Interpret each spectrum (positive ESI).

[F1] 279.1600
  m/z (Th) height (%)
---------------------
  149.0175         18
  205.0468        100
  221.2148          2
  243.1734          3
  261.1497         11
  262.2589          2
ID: Composition C16H23O4+; not identified further. This scan alone may not settle the call. Some main peaks are unassigned, so the spectrum may be mixed. RT 581 s.

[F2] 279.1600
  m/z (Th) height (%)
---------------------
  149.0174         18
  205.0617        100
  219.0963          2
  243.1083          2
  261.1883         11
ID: Tentative composition C16H23O4+. This scan alone may not settle the call. Some main peaks are unassigned, so the spectrum may be mixed. RT 572 s.

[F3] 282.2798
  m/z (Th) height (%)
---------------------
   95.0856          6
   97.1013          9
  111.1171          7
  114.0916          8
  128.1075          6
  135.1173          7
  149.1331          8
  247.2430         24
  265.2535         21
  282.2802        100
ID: A weak lead: FA 18:1 amide, C18H35NO, [M+H]+. RT 603 s.
Fragment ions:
95.0856 C7H11+
97.1013 C7H13+
111.1171 C8H15+
114.0916 C6H12NO+
128.1075 C7H14NO+
135.1173 C10H15+
149.1331 C11H17+
247.2430 C18H31+
265.2535 C18H33O+
282.2802 C18H36NO+ (precursor)

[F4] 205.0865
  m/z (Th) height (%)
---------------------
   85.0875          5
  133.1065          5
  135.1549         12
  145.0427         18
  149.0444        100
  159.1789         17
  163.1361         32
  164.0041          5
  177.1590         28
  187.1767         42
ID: Tentative composition C12H13O3+. This scan alone may not settle the call. Some main peaks are unassigned, so the spectrum may be mixed. RT 621 s.

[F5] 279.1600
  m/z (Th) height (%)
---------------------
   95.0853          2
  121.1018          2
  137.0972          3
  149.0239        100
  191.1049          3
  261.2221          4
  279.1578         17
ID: Tentatively Dibutyl phthalate, CCCCOC(=O)c1ccccc1C(=O)OCCCC or a related isomer (C16H22O4, [M+H]+). Class: Benzene and substituted derivatives. RT 572 s.
Fragment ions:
149.0239 C8H5O3+
279.1578 C16H23O4+ (precursor)
Candidates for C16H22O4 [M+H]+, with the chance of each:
0.51 Dibutyl phthalate, CCCCOC(=O)c1ccccc1C(=O)OCCCC
0.07 Diisobutyl phthalate, CC(C)COC(=O)c1ccccc1C(=O)OCC(C)C
0.05 MEHP, CCCCC(CC)COC(=O)c1ccccc1C(=O)O
0.37 none of these

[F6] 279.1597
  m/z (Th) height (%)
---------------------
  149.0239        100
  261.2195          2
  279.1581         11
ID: Tentatively Dibutyl phthalate, CCCCOC(=O)c1ccccc1C(=O)OCCCC or a related isomer (C16H22O4, [M+H]+). Class: Benzene and substituted derivatives. RT 600 s.
Fragment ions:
149.0239 C8H5O3+
279.1581 C16H23O4+ (precursor)
Candidates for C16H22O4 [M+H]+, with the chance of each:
0.52 Dibutyl phthalate, CCCCOC(=O)c1ccccc1C(=O)OCCCC
0.07 Diisobutyl phthalate, CC(C)COC(=O)c1ccccc1C(=O)OCC(C)C
0.05 MEHP, CCCCC(CC)COC(=O)c1ccccc1C(=O)O
0.36 none of these

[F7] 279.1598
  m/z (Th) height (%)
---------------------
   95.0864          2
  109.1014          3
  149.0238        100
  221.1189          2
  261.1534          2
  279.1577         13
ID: Tentatively Dibutyl phthalate, CCCCOC(=O)c1ccccc1C(=O)OCCCC or a related isomer (C16H22O4, [M+H]+). Class: Benzene and substituted derivatives. RT 633 s.
Fragment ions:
149.0238 C8H5O3+
279.1577 C16H23O4+ (precursor)
Candidates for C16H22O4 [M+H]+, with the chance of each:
0.51 Dibutyl phthalate, CCCCOC(=O)c1ccccc1C(=O)OCCCC
0.07 Diisobutyl phthalate, CC(C)COC(=O)c1ccccc1C(=O)OCC(C)C
0.05 MEHP, CCCCC(CC)COC(=O)c1ccccc1C(=O)O
0.37 none of these

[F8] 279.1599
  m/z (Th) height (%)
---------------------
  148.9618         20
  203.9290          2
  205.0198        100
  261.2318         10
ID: Composition C16H23O4+; not identified further. This scan alone may not settle the call. Some main peaks are unassigned, so the spectrum may be mixed. RT 612 s.

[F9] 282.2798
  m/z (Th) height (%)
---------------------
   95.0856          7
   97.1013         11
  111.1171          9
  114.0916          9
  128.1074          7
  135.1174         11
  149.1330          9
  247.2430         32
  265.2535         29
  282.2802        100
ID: A weak lead: FA 18:1 amide, C18H35NO, [M+H]+. RT 584 s.
Fragment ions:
95.0856 C7H11+
97.1013 C7H13+
111.1171 C8H15+
114.0916 C6H12NO+
128.1074 C7H14NO+
135.1174 C10H15+
149.1330 C11H17+
247.2430 C18H31+
265.2535 C18H33O+
282.2802 C18H36NO+ (precursor)

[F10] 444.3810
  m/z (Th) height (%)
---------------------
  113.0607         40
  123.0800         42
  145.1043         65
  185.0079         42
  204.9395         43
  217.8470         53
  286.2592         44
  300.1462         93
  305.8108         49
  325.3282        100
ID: Tentative composition C24H50N3O4+. This scan alone may not settle the call. RT 590 s.

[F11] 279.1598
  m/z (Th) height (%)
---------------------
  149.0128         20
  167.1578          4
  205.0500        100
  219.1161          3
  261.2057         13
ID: Composition C16H23O4+; not identified further. This scan alone may not settle the call. Some main peaks are unassigned, so the spectrum may be mixed. RT 634 s.

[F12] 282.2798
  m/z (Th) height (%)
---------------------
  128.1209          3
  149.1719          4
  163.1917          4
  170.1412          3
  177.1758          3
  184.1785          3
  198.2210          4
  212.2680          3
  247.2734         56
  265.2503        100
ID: Tentative composition C18H36NO+. RT 585 s.

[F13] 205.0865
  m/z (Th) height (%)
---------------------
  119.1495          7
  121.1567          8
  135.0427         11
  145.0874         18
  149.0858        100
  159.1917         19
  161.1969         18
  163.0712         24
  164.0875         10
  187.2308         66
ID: Tentative composition C12H13O3+. This scan alone may not settle the call. Some main peaks are unassigned, so the spectrum may be mixed. RT 631 s.

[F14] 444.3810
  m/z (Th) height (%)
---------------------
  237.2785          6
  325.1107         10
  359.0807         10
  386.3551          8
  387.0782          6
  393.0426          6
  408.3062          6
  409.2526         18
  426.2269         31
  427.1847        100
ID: Tentative composition C24H50N3O4+. This scan alone may not settle the call. RT 591 s.

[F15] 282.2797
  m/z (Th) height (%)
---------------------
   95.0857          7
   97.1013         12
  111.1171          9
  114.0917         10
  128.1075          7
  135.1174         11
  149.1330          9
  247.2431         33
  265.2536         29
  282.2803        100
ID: A weak lead: FA 18:1 amide, C18H35NO, [M+H]+. RT 574 s.
Fragment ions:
95.0857 C7H11+
97.1013 C7H13+
111.1171 C8H15+
114.0917 C6H12NO+
128.1075 C7H14NO+
135.1174 C10H15+
149.1330 C11H17+
247.2431 C18H31+
265.2536 C18H33O+
282.2803 C18H36NO+ (precursor)

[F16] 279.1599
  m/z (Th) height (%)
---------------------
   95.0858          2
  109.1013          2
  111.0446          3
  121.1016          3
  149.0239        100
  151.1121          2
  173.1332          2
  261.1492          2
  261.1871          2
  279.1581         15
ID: Tentatively Dibutyl phthalate, CCCCOC(=O)c1ccccc1C(=O)OCCCC or a related isomer (C16H22O4, [M+H]+). RT 562 s.
Fragment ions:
149.0239 C8H5O3+
279.1581 C16H23O4+ (precursor)
Candidates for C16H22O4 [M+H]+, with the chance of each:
0.51 Dibutyl phthalate, CCCCOC(=O)c1ccccc1C(=O)OCCCC
0.07 Diisobutyl phthalate, CC(C)COC(=O)c1ccccc1C(=O)OCC(C)C
0.05 MEHP, CCCCC(CC)COC(=O)c1ccccc1C(=O)O
0.37 none of these

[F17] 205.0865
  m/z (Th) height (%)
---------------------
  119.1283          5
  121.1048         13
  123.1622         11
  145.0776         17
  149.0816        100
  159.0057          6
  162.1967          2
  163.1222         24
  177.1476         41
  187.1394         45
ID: Tentative composition C12H13O3+. This scan alone may not settle the call. Some main peaks are unassigned, so the spectrum may be mixed. RT 590 s.

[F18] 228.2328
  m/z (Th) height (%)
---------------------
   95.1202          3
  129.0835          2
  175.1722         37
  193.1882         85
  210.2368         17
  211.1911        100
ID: Composition C14H30NO+; not identified further. This scan alone may not settle the call. Some main peaks are unassigned, so the spectrum may be mixed. RT 580 s.

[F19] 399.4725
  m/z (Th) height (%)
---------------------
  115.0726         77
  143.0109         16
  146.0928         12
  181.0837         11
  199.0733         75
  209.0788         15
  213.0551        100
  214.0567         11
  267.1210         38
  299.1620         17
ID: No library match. No confident formula. RT 640 s.

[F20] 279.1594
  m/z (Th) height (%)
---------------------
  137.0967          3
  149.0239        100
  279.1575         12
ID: Tentatively Dibutyl phthalate, CCCCOC(=O)c1ccccc1C(=O)OCCCC or a related isomer (C16H22O4, [M+H]+). Class: Benzene and substituted derivatives. RT 645 s.
Fragment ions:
149.0239 C8H5O3+
279.1575 C16H23O4+ (precursor)
Candidates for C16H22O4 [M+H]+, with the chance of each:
0.51 Dibutyl phthalate, CCCCOC(=O)c1ccccc1C(=O)OCCCC
0.07 Diisobutyl phthalate, CC(C)COC(=O)c1ccccc1C(=O)OCC(C)C
0.05 MEHP, CCCCC(CC)COC(=O)c1ccccc1C(=O)O
0.37 none of these

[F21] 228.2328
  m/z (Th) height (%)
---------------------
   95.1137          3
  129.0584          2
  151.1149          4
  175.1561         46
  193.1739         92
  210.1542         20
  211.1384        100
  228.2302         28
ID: Tentative composition C14H30NO+. This scan alone may not settle the call. Some main peaks are unassigned, so the spectrum may be mixed. RT 608 s.

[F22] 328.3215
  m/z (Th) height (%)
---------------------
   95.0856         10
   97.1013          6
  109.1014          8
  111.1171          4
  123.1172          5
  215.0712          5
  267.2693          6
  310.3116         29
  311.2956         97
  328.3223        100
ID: [M+H]+ of C20H41NO2; probably NAE 18:0, CCCCCCCCCCCCCCCCCC(=O)NCCO or a near isomer. Class: Organonitrogen compounds. RT 641 s.
Fragment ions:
95.0856 C7H11+
97.1013 C7H13+
109.1014 C8H13+
123.1172 C9H15+
267.2693 C18H35O+
310.3116 C20H40NO+
311.2956 C20H39O2+
328.3223 C20H42NO2+ (precursor)
Candidates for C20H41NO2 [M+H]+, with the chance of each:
0.70 NAE 18:0, CCCCCCCCCCCCCCCCCC(=O)NCCO
0.30 none of these

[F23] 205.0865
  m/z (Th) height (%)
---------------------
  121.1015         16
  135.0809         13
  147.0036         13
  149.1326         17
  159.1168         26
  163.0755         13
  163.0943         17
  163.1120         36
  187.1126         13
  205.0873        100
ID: Tentative composition C12H13O3+. This scan alone may not settle the call. RT 620 s.

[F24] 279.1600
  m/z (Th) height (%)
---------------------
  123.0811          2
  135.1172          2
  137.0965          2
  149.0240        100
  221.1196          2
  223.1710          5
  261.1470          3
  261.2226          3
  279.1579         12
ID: Tentatively Dibutyl phthalate, CCCCOC(=O)c1ccccc1C(=O)OCCCC or a related isomer (C16H22O4, [M+H]+). Class: Benzene and substituted derivatives. RT 581 s.
Fragment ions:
149.0240 C8H5O3+
223.1710 C14H23O2+
279.1579 C16H23O4+ (precursor)
Candidates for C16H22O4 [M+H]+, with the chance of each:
0.51 Dibutyl phthalate, CCCCOC(=O)c1ccccc1C(=O)OCCCC
0.07 Diisobutyl phthalate, CC(C)COC(=O)c1ccccc1C(=O)OCC(C)C
0.05 MEHP, CCCCC(CC)COC(=O)c1ccccc1C(=O)O
0.37 none of these

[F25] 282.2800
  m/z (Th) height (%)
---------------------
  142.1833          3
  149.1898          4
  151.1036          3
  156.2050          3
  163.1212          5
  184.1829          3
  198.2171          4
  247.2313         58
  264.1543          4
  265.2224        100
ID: Tentative composition C18H36NO+. Some main peaks are unassigned, so the spectrum may be mixed. RT 617 s.

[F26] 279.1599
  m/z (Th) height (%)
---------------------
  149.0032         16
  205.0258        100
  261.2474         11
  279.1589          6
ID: Tentative composition C16H23O4+. This scan alone may not settle the call. Some main peaks are unassigned, so the spectrum may be mixed. RT 562 s.

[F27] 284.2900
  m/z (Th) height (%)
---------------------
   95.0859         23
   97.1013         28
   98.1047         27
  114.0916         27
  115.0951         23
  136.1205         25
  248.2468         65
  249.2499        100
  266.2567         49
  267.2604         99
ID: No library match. No confident formula. RT 568 s.

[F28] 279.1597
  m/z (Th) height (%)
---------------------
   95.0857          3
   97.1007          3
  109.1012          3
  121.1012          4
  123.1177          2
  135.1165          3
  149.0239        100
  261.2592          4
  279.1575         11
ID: Tentatively Dibutyl phthalate, CCCCOC(=O)c1ccccc1C(=O)OCCCC or a related isomer (C16H22O4, [M+H]+). Class: Benzene and substituted derivatives. RT 624 s.
Fragment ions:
149.0239 C8H5O3+
279.1575 C16H23O4+ (precursor)
Candidates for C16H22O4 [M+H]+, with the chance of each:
0.51 Dibutyl phthalate, CCCCOC(=O)c1ccccc1C(=O)OCCCC
0.07 Diisobutyl phthalate, CC(C)COC(=O)c1ccccc1C(=O)OCC(C)C
0.05 MEHP, CCCCC(CC)COC(=O)c1ccccc1C(=O)O
0.37 none of these

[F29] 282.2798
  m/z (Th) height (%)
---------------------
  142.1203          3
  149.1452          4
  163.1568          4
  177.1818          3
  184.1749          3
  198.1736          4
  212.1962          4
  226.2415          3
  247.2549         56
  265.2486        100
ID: Tentative composition C18H36NO+. Some main peaks are unassigned, so the spectrum may be mixed. RT 604 s.

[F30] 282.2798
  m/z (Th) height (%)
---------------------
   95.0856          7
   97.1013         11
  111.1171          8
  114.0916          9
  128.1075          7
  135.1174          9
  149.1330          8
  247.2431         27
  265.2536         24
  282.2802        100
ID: A weak lead: FA 18:1 amide, C18H35NO, [M+H]+. RT 595 s.
Fragment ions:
95.0856 C7H11+
97.1013 C7H13+
111.1171 C8H15+
114.0916 C6H12NO+
128.1075 C7H14NO+
135.1174 C10H15+
149.1330 C11H17+
247.2431 C18H31+
265.2536 C18H33O+
282.2802 C18H36NO+ (precursor)

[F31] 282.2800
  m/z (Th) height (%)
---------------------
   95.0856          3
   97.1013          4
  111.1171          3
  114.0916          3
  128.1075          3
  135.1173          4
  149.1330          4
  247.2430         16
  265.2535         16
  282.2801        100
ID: A weak lead: FA 18:1 amide, C18H35NO, [M+H]+. RT 617 s.
Fragment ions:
95.0856 C7H11+
97.1013 C7H13+
111.1171 C8H15+
114.0916 C6H12NO+
128.1075 C7H14NO+
135.1173 C10H15+
149.1330 C11H17+
247.2430 C18H31+
265.2535 C18H33O+
282.2801 C18H36NO+ (precursor)

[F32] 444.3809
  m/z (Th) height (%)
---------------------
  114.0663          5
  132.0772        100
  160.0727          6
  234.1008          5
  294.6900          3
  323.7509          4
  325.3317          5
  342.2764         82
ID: Tentative composition C24H50N3O4+. This scan alone may not settle the call. RT 579 s.
Fragment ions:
114.0663 C4H8N3O+
132.0772 C4H10N3O2+
160.0727 C5H10N3O3+
342.2764 C18H36N3O3+

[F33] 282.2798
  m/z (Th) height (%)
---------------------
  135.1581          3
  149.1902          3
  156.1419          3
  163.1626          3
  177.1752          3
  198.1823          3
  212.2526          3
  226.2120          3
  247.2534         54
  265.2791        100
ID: Composition C18H36NO+; not identified further. This scan alone may not settle the call. Some main peaks are unassigned, so the spectrum may be mixed. RT 595 s.

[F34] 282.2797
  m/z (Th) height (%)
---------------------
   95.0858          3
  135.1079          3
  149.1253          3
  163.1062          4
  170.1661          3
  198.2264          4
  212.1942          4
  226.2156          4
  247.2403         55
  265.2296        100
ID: Tentative composition C18H36NO+. Some main peaks are unassigned, so the spectrum may be mixed. RT 574 s.

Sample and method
Instrument: LTQ Velos ETD
Sample: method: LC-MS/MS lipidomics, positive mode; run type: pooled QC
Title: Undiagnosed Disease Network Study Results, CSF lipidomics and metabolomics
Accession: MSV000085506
